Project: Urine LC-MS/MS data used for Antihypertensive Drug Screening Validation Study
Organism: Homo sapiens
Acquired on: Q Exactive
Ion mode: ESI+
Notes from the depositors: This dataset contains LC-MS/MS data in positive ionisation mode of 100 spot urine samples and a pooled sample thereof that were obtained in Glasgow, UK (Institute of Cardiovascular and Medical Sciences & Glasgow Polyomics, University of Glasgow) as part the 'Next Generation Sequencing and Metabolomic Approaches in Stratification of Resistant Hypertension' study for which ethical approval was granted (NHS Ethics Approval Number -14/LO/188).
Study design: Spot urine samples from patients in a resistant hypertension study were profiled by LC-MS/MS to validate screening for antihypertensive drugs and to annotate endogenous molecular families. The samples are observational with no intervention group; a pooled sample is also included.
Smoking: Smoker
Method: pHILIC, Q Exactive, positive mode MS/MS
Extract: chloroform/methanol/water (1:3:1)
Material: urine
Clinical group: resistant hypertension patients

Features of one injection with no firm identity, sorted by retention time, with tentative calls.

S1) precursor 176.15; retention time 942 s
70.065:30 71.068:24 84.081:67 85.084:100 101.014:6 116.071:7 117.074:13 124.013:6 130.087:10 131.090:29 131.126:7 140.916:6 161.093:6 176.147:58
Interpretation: Not annotated.

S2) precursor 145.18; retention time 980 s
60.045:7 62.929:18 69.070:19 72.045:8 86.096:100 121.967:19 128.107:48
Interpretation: No annotation.

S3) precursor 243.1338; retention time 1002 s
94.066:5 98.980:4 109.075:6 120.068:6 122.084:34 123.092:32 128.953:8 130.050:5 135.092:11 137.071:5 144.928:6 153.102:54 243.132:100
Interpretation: Low-mass fragments fit 153.102 C8H13N2O+, 137.071 C7H9N2O+, 135.092 C8H11N2+, 130.050 C5H8NO3+.

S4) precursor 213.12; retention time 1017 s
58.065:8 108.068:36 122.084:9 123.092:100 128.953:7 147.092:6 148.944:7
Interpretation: Low-mass fragments fit 58.065 C3H8N+.

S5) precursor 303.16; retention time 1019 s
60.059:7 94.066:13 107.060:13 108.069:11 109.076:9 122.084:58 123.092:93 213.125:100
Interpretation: Low-mass fragments fit 109.076 C6H9N2+, 107.060 C6H7N2+.

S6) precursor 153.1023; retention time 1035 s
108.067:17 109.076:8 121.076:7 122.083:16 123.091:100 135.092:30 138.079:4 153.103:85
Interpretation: Low-mass fragments fit 135.092 C8H11N2+, 121.076 C7H9N2+, 109.076 C6H9N2+.

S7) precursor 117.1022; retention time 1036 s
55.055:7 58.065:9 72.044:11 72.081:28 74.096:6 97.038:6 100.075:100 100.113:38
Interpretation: Low-mass fragments fit 100.075 C5H10NO+, 74.096 C4H12N+, 72.081 C4H10N+, 72.044 C3H6NO+, 58.065 C3H8N+, 55.055 C4H7+.

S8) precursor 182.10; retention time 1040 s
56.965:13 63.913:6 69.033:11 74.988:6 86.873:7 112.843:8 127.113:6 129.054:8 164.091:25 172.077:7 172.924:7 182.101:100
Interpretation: Unknown.

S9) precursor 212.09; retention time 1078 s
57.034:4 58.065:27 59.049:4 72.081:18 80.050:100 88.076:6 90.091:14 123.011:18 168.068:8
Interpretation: Low-mass fragments fit 90.091 C4H12NO+, 88.076 C4H10NO+, 80.050 C5H6N+, 72.081 C4H10N+, 58.065 C3H8N+.

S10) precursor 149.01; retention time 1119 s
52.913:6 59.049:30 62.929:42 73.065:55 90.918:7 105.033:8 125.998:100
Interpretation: No annotation.

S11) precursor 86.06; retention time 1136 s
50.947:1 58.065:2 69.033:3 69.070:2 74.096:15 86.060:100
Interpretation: Low-mass fragments fit 69.033 C4H5O+, 58.065 C3H8N+.

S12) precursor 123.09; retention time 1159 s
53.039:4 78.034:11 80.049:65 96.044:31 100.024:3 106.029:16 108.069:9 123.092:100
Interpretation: Low-mass fragments fit 80.049 C5H6N+, 78.034 C5H4N+, 53.039 C4H5+.

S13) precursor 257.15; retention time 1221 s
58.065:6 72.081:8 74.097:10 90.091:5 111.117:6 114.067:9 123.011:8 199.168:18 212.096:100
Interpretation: Low-mass fragments fit 111.117 C8H15+, 74.097 C4H12N+, 72.081 C4H10N+, 58.065 C3H8N+.

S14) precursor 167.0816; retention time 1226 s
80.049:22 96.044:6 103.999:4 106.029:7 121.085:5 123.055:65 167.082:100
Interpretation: Low-mass fragments fit 123.055 C6H7N2O+, 96.044 C5H6NO+, 80.049 C5H6N+.

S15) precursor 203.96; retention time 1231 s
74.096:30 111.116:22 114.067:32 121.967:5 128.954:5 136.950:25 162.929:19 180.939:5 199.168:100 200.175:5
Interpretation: Unassigned.

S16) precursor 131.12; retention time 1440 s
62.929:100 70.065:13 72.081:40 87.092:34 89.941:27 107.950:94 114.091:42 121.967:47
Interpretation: Low-mass fragments fit 87.092 C4H11N2+, 72.081 C4H10N+.
